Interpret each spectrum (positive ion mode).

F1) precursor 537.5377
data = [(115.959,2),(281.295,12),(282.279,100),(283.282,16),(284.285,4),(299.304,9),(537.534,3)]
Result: [M+H]+ of C34H68N2O2; a weak lead is N-[2-(hexadecanoylamino)ethyl]hexadecanamide, CCCCCCCCCCCCCCCC(=O)NCCNC(=O)CCCCCCCCCCCCCCC or something close to it. This scan alone may not settle the call. Confidence 0.66. RT = 11.2 min.
Fragment ions: m/z 537.534 C34H69N2O2+ (precursor); m/z 282.279 C18H36NO+; m/z 281.295 C18H37N2+
Structure candidates for C34H68N2O2 [M+H]+, most likely first: N-[2-(hexadecanoylamino)ethyl]hexadecanamide, CCCCCCCCCCCCCCCC(=O)NCCNC(=O)CCCCCCCCCCCCCCC: 0.66; other: 0.34

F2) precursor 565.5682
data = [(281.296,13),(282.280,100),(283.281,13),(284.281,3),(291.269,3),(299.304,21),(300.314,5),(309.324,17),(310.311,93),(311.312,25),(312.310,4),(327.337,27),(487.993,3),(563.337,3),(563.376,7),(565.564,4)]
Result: Likely N-[2-(hexadecanoylamino)ethyl]octadecanamide, CCCCCCCCCCCCCCCCCC(=O)NCCNC(=O)CCCCCCCCCCCCCCC or a close isomer (C36H72N2O2, [M+H]+). Likely class: Fatty Acyls. Confidence 0.73. RT = 9.6 min.
Fragment ions: m/z 565.564 C36H73N2O2+ (precursor); m/z 327.337 C20H43N2O+; m/z 310.311 C20H40NO+; m/z 299.304 C18H39N2O+; m/z 282.280 C18H36NO+; m/z 281.296 C18H37N2+
Structure candidates for C36H72N2O2 [M+H]+, most likely first: N-[2-(hexadecanoylamino)ethyl]octadecanamide, CCCCCCCCCCCCCCCCCC(=O)NCCNC(=O)CCCCCCCCCCCCCCC: 0.73; other: 0.27

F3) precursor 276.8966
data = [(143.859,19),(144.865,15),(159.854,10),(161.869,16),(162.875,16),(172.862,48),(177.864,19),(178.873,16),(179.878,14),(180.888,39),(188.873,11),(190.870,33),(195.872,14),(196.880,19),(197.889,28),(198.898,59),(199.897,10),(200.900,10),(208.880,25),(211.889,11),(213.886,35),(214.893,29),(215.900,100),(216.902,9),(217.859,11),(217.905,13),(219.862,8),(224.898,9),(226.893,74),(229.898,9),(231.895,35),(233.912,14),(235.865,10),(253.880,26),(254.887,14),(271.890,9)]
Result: Reads as inorganic or metal-containing ion. Confidence 0.80. RT = 12.4 min

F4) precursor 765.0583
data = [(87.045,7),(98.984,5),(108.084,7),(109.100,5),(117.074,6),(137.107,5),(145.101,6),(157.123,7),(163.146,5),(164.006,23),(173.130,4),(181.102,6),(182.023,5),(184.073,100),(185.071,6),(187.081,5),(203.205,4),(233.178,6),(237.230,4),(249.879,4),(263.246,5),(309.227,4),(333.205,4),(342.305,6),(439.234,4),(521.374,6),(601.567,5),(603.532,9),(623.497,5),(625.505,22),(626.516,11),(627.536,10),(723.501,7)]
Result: Low-mass fragments fit 157.123 C9H17O2+, 145.101 C11H13+, 137.107 C8H13N2+, 87.045 C4H7O2+. RT = 9.6 min

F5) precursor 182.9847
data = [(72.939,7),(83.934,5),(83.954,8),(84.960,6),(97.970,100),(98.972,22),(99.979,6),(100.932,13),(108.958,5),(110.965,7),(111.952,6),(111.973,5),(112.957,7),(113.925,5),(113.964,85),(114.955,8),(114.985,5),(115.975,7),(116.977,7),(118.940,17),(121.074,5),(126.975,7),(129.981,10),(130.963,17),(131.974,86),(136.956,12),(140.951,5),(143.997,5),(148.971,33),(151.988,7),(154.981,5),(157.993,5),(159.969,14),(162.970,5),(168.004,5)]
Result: Reads as inorganic or metal-containing ion. Confidence 0.80. RT = 12.4 min

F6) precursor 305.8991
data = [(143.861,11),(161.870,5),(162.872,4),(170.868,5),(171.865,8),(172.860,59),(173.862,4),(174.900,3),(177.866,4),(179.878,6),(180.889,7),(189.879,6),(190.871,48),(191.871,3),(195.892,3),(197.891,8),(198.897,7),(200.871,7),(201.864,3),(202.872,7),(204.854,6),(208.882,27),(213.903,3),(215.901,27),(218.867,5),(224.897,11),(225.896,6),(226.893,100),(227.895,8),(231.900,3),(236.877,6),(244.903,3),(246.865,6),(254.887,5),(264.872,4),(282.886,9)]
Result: Reads as inorganic or metal-containing ion. Confidence 0.80. RT = 12.4 min

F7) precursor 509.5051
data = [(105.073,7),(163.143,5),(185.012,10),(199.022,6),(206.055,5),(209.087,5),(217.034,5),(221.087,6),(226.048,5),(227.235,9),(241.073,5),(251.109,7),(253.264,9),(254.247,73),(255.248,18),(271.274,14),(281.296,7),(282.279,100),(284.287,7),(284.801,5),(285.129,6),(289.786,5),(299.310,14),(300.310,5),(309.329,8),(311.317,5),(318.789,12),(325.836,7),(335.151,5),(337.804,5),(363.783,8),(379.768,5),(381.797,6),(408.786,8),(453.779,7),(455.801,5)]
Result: Tentative composition C32H65N2O2+. This scan alone may not settle the call. Confidence 0.77. RT = 10.6 min.
Fragment ions: m/z 282.279 C18H36NO+; m/z 281.296 C18H37N2+; m/z 271.274 C16H35N2O+; m/z 254.247 C16H32NO+; m/z 253.264 C16H33N2+; m/z 163.143 C7H19N2O2+

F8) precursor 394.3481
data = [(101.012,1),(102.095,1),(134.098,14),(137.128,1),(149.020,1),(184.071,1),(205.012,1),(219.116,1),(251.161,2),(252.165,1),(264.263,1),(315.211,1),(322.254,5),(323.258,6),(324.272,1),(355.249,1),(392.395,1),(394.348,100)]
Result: The ion is C28H44N+. This scan alone may not settle the call. RT = 9.9 min

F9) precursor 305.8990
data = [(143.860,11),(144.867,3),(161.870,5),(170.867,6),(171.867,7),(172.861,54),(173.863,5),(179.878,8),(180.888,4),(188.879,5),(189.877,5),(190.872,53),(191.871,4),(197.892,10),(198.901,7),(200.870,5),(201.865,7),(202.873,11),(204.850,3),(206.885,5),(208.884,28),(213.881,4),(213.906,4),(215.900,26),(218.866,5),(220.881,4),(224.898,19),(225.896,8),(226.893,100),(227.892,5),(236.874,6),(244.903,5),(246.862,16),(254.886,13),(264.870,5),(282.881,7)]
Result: Reads as inorganic or metal-containing ion. Confidence 0.80. RT = 12.4 min

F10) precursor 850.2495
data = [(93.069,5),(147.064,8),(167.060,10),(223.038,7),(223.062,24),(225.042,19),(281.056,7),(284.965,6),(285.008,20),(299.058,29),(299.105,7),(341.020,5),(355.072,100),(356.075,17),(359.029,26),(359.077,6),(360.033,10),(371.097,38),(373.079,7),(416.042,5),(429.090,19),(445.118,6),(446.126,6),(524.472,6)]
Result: Reads as siloxane background ion. Confidence 0.95. RT = 10.4 min

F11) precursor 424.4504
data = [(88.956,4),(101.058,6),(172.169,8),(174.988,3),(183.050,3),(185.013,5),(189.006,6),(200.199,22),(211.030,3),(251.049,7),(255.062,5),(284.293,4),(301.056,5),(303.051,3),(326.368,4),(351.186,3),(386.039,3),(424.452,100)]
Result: Tentative composition C28H58NO+. This scan alone may not settle the call. RT = 10.8 min

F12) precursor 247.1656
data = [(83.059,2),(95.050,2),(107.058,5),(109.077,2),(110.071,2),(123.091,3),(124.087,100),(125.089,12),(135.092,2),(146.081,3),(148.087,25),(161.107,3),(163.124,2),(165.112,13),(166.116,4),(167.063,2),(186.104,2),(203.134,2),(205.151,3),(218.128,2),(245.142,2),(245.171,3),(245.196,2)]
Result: Tentative composition C12H19N6+. Confidence 0.74. RT = 12.1 min.
Fragment ions: m/z 148.087 C8H10N3+ loss of C4H9N3; m/z 124.087 C6H10N3+

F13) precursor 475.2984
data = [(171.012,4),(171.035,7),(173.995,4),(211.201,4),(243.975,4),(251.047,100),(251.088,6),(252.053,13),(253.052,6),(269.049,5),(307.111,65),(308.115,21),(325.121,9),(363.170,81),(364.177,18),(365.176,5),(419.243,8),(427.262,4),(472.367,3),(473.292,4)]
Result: C28H44O4P+; most likely C28H43O4P as [M+H]+. No structure assigned. Likely class: Organic phosphoric acids and derivatives. Confidence 0.88. RT = 9.9 min.
Fragment ions: m/z 363.170 C20H28O4P+; m/z 307.111 C16H20O4P+; m/z 252.053 C12H13O4P+•; m/z 251.047 C12H12O4P+
Structure candidates for C28H43O4P [M+H]+, most likely first: bis(2,4-ditert-butylphenyl) hydrogen phosphate, CC(C)(C)c1ccc(OP(=O)(O)Oc2ccc(C(C)(C)C)cc2C(C)(C)C)c(C(C)(C)C)c1: 0.30; bis(2,6-ditert-butylphenyl) hydrogen phosphate, CC(C)(C)c1cccc(C(C)(C)C)c1OP(=O)(O)Oc1c(C(C)(C)C)cccc1C(C)(C)C: 0.07; CC(C)(C)CC(C)(C)c1ccc(OP(=O)(O)Oc2ccc(C(C)(C)CC(C)(C)C)cc2)cc1: 0.04; bis(3,5-ditert-butylphenyl) hydrogen phosphate, CC(C)(C)c1cc(OP(=O)(O)Oc2cc(C(C)(C)C)cc(C(C)(C)C)c2)cc(C(C)(C)C)c1: 0.03; other: 0.56

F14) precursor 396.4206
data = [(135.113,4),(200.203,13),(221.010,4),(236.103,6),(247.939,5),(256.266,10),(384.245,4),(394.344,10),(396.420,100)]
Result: The ion is C26H54NO+. This scan alone may not settle the call. RT = 10.2 min

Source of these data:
Source: Homo sapiens
Instrument: maXis
Material: breast milk
Clinical group: healthy
Extract: methanol-water (4:1)
Method: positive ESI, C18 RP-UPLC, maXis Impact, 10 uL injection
